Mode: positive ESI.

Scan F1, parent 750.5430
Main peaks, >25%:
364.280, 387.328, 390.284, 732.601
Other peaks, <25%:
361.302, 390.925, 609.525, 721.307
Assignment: Best ion formula, uncertain: C43H77NO7P+. RT 20.4 min.

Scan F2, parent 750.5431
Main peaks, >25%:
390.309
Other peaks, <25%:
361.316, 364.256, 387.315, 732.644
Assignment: Best ion formula, uncertain: C43H77NO7P+. A better scan would help confirm this. RT 20.5 min.

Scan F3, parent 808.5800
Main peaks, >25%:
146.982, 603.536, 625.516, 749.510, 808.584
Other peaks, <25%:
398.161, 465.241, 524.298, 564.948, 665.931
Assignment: Best ion formula, uncertain: C44H84NNaO8P+. Class: Glycerophospholipids. Confidence 0.64. RT 20.9 min.
Annotated peaks: 808.584 C44H84NNaO8P+ (precursor); 749.510 C41H75NaO8P+ loss of C3H9N; 603.536 C39H71O4+; 146.982 C2H5NaO4P+

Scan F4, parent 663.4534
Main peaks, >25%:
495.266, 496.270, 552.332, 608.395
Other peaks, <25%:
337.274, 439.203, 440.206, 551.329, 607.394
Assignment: Likely Tris(2,4-di-tert-butylphenyl)phosphate, CC(C)(C)c1ccc(OP(=O)(Oc2ccc(C(C)(C)C)cc2C(C)(C)C)Oc2ccc(C(C)(C)C)cc2C(C)(C)C)c(C(C)(C)C)c1 (C42H63O4P, [M+H]+). RT 21.2 min.

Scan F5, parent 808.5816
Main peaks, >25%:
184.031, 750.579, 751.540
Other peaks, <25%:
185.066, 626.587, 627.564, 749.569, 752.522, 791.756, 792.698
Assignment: Tentatively the lipid PC 36:2 (C44H84NO8P, [M+Na]+). A better scan would help confirm this. Confidence 0.66. RT 21.2 min.

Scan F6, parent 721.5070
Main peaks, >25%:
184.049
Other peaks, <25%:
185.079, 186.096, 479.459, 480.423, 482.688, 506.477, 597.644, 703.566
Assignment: Best ion formula, uncertain: C38H73O12+. A better scan would help confirm this. Some main peaks are unassigned, so the spectrum may be mixed. RT 21.4 min.

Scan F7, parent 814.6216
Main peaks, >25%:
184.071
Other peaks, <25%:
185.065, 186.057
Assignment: Best ion formula, uncertain: C46H87NO8P+. What was isolated is the M+2 isotope of that ion. RT 21.5 min.

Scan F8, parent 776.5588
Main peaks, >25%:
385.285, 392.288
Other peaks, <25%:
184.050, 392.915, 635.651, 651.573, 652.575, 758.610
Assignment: Ion formula C45H79NO7P+; adduct and structure open. A better scan would help confirm this. RT 21.6 min.

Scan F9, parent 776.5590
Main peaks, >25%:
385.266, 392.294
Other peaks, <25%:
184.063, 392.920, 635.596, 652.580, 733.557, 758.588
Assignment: Best ion formula, uncertain: C45H79NO7P+. Confidence 0.82. RT 21.7 min.

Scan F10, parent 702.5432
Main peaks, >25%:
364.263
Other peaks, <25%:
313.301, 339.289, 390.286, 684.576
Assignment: Ion formula C39H77NO7P+; adduct and structure open. A better scan would help confirm this. Confidence 0.96. RT 21.8 min.
Annotated peaks: 339.289 C21H39O3+

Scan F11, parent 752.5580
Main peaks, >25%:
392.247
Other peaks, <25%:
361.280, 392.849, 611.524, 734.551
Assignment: Best ion formula, uncertain: C43H79NO7P+. Confidence 0.82. RT 21.9 min.
Annotated peaks: 734.551 C43H77NO6P+ loss of H2O; 392.247 C23H37O3P+•

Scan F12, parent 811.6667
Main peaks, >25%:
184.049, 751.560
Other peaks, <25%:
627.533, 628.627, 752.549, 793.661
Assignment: C47H92N2O6P+; most likely C47H91N2O6P as [M+H]+. No structure assigned. A better scan would help confirm this. Confidence 0.78. RT 22.2 min.
Annotated peaks: 793.661 C47H90N2O5P+ loss of H2O

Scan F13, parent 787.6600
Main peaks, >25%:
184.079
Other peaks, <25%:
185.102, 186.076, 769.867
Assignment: Best ion formula, uncertain: C45H90N2O6P+. What was isolated is the M+2 isotope of that ion. RT 22.3 min.

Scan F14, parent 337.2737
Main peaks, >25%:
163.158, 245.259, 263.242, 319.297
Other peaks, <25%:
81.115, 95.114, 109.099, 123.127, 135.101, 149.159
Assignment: Best ion formula, uncertain: C21H37O3+. RT 22.5 min.

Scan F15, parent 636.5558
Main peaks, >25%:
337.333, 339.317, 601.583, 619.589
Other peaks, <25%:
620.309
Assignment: Best ion formula, uncertain: C39H74NO5+. A better scan would help confirm this. Some main peaks are unassigned, so the spectrum may be mixed. RT 22.5 min.

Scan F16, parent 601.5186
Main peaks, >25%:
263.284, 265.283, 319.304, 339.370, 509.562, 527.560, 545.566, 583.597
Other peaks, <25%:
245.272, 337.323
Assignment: Best ion formula, uncertain: C39H69O4+. RT 22.5 min.

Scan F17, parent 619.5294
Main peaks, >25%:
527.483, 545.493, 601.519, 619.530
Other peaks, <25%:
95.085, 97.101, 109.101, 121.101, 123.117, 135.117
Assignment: C39H71O5+; most likely C39H70O5 as [M+H]+. No structure assigned. Confidence 0.85. RT 22.6 min.
Annotated peaks: 619.530 C39H71O5+ (precursor); 601.519 C39H69O4+ loss of H2O; 545.493 C36H65O3+ loss of C3H6O2; 527.483 C36H63O2+ loss of C3H8O3; 135.117 C10H15+; 123.117 C9H15+; 121.101 C9H13+; 109.101 C8H13+; 97.101 C7H13+; 95.085 C7H11+

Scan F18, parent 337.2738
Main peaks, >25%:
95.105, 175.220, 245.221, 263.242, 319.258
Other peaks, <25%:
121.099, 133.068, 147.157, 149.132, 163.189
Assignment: Best ion formula, uncertain: C21H37O3+. RT 22.6 min.

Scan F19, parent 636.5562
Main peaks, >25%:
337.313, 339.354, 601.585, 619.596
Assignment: Best ion formula, uncertain: C39H74NO5+. A better scan would help confirm this. Some main peaks are unassigned, so the spectrum may be mixed. RT 22.6 min.

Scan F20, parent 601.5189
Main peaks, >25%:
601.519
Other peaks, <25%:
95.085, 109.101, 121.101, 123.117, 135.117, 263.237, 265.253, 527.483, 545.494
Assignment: Best ion formula, uncertain: C39H69O4+. Confidence 0.85. RT 22.7 min.
Annotated peaks: 601.519 C39H69O4+ (precursor); 545.494 C36H65O3+ loss of C3H4O; 527.483 C36H63O2+ loss of C3H6O2; 265.253 C18H33O+; 263.237 C18H31O+; 135.117 C10H15+; 123.117 C9H15+; 121.101 C9H13+; 109.101 C8H13+; 95.085 C7H11+

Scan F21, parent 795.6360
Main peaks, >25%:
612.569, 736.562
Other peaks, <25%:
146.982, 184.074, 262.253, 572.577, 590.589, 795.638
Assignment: C44H89N2NaO6P+; most likely C44H89N2O6P as [M+Na]+. No structure assigned. Confidence 0.76. RT 22.9 min.
Annotated peaks: 795.638 C44H89N2NaO6P+ (precursor); 736.562 C41H80NNaO6P+ loss of C3H9N; 262.253 C18H32N+; 146.982 C2H5NaO4P+

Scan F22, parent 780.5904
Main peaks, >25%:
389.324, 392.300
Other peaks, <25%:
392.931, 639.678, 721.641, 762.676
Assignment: Ion formula C45H83NO7P+; adduct and structure open. A better scan would help confirm this. RT 23.0 min.

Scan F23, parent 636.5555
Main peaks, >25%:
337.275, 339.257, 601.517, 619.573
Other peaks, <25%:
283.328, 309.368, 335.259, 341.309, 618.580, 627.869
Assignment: Best ion formula, uncertain: C39H74NO5+. RT 23.0 min.

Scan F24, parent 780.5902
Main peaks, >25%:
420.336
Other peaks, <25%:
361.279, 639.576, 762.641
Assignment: Best ion formula, uncertain: C45H83NO7P+. Confidence 0.87. RT 23.1 min.

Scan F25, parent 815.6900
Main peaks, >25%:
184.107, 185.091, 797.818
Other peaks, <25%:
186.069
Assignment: Best ion formula, uncertain: C47H94N2O6P+. What was isolated is the M+2 isotope of that ion. RT 23.2 min.

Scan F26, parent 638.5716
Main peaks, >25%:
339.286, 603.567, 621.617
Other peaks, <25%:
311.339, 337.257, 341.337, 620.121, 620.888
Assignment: Best ion formula, uncertain: C39H76NO5+. A better scan would help confirm this. Some main peaks are unassigned, so the spectrum may be mixed. RT 23.5 min.

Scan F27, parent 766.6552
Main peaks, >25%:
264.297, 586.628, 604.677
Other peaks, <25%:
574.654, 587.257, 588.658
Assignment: C46H88NO7+; most likely C46H89NO8 as [M+H-H2O]+. No structure assigned. A better scan would help confirm this. Confidence 0.92. RT 23.6 min.
Annotated peaks: 604.677 C42H86N+ loss of C4H2O7; 586.628 C41H80N+ loss of C5H8O7

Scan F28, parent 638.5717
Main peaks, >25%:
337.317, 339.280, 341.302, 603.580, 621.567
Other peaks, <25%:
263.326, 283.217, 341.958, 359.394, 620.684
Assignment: Ion formula C39H76NO5+; adduct and structure open. A better scan would help confirm this. Some main peaks are unassigned, so the spectrum may be mixed. RT 23.7 min.

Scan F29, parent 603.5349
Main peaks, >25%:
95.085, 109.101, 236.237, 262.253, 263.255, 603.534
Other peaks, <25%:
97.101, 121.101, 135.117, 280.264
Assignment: Ion formula C39H71O4+; adduct and structure open. A better scan would help confirm this. Confidence 0.91. RT 23.7 min.
Annotated peaks: 603.534 C39H71O4+ (precursor); 135.117 C10H15+; 121.101 C9H13+; 109.101 C8H13+; 97.101 C7H13+; 95.085 C7H11+

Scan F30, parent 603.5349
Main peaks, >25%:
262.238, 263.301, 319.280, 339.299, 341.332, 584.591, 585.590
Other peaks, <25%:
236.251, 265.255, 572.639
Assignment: Ion formula C39H71O4+; adduct and structure open. A better scan would help confirm this. RT 23.7 min.

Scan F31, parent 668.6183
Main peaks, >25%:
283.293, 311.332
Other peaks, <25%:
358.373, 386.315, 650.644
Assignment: Best ion formula, uncertain: C41H82NO5+. RT 23.8 min.
Annotated peaks: 311.332 C21H43O+

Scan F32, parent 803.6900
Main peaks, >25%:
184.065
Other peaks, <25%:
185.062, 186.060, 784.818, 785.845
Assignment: Best ion formula, uncertain: C46H94N2O6P+. What was isolated is the M+2 isotope of that ion. Confidence 0.64. RT 23.9 min.

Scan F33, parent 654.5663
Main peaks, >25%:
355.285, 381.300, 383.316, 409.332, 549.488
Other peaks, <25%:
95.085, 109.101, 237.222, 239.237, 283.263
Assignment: Best ion formula, uncertain: C39H76NO6+. RT 23.9 min.
Annotated peaks: 549.488 C35H65O4+ loss of C4H11NO2; 409.332 C25H45O4+; 383.316 C23H43O4+; 381.300 C23H41O4+; 355.285 C21H39O4+; 283.263 C18H35O2+; 239.237 C16H31O+; 237.222 C16H29O+; 109.101 C8H13+; 95.085 C7H11+

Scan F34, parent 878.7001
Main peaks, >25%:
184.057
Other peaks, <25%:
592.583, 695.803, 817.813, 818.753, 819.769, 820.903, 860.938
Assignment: Best ion formula, uncertain: C52H97NO7P+. A better scan would help confirm this. RT 24.1 min.

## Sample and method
Organism or sample type: Homo sapiens
Instrument: LTQ Velos ETD
Preparation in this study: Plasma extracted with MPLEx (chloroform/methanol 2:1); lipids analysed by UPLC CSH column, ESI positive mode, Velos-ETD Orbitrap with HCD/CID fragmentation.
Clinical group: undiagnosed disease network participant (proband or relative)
Material: blood plasma
Method: LC-MS/MS lipidomics, positive mode
Dataset: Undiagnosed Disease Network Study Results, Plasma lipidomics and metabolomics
